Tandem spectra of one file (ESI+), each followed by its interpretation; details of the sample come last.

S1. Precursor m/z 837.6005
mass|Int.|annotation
81.070|17|C6H9+
83.086|10|C6H11+
84.081|15|C5H10N+
85.101|9|C6H13+
95.086|26|C7H11+
97.101|10|C7H13+
109.101|14|C8H13+
111.117|6|C8H15+
123.117|8|C9H15+
129.102|8|C6H13N2O+
137.132|6|C10H17+
301.116|21|
537.488|100|C34H65O4+
ID: Likely formula C43H85N2O11P ([M+H]+, ion C43H86N2O11P+). Class: Glycerophospholipids. RT 5.6 min.
Chance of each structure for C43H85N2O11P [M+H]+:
- CCCCCCCCCCCCCCCC(=O)OC(COC(=O)CCCCCCCCCCCCCC)COP(=O)(O)OCC(O)COC(=O)C(N)CCCCN 0.17
- CCCCCCCCCCCCCCCC(=O)OCC(COP(=O)(O)OCC(O)COC(=O)C(N)CCCCN)OC(=O)CCCCCCCCCCCCCC (in silico) 0.06
- something else 0.77

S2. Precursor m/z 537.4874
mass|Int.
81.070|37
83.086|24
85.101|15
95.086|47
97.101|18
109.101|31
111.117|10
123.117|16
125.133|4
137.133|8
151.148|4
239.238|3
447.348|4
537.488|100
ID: Candidate ion formulas, none certain: C34H65O4+ (score 0.87, explains 89%). If C34H65O4+: fragments: 239.238 C16H31O+, 151.148 C11H19+, 137.133 C10H17+, 125.133 C9H17+, 123.117 C9H15+, 111.117 C8H15+, 109.101 C8H13+, 97.101 C7H13+, 95.086 C7H11+, 85.101 C6H13+, 83.086 C6H11+, 81.070 C6H9+. RT 5.6 min.

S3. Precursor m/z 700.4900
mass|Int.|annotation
81.070|10|C6H9+
83.086|6|C6H11+
95.086|12|C7H11+
97.101|5|C7H13+
109.101|7|C8H13+
120.966|79|
145.998|4|C2H6NNaO3P+
164.009|98|C2H8NNaO4P+
401.205|4|
537.489|31|
559.471|33|C34H64NaO4+ loss of C2H8NO4P
657.447|26|C34H67NaO8P+ loss of C2H5N
659.289|100|
700.489|29|C36H72NNaO8P+ precursor
ID: Ion formula C36H72NNaO8P+; adduct and structure open. Class: Glycerophospholipids. RT 5.6 min.

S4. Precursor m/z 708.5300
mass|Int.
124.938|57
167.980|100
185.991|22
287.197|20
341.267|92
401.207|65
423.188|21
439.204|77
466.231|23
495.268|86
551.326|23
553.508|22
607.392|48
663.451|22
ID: No annotation. RT 5.6 min.

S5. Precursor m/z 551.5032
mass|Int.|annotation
81.070|40|C6H9+
83.086|24|C6H11+
85.101|16|C6H13+
95.086|53|C7H11+
97.101|23|C7H13+
109.101|31|C8H13+
111.117|12|C8H15+
123.117|18|C9H15+
125.132|4|C9H17+
137.133|10|C10H17+
151.149|4|C11H19+
447.347|5|
551.504|100|C35H67O4+ precursor
ID: Ion formula probably C35H67O4+. Class: Glycerolipids. RT 5.7 min.

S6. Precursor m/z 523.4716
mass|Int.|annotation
81.070|53|C6H9+
83.086|27|C6H11+
85.101|24|C6H13+
95.086|68|C7H11+
97.101|31|C7H13+
109.101|37|C8H13+
111.117|14|C8H15+
123.117|22|C9H15+
125.132|7|C9H17+
137.133|9|C10H17+
151.149|6|C11H19+
165.089|3|
447.348|8|
523.473|100|C33H63O4+ precursor
ID: Ion formula probably C33H63O4+. RT 5.7 min.

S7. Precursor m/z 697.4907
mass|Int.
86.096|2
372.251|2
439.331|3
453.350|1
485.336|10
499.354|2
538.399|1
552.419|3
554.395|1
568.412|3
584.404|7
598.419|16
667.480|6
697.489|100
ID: Precursor loses CH2O to 667.480. By mass alone: 86.096 C5H12N+. RT 5.7 min.

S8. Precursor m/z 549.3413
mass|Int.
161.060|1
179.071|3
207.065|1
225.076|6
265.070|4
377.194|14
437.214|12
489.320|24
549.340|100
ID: Candidate ion formulas, none certain: C29H50NaO8+ (score 0.13, explains 91%). Precursor loses C2H4O2 to 489.320. RT 5.7 min.

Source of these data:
Organism or sample type: Bacillus subtilis
Mass spectrometer: Q Exactive
Medium: LB
Dataset: Bacilus subtilis fungus interaction II
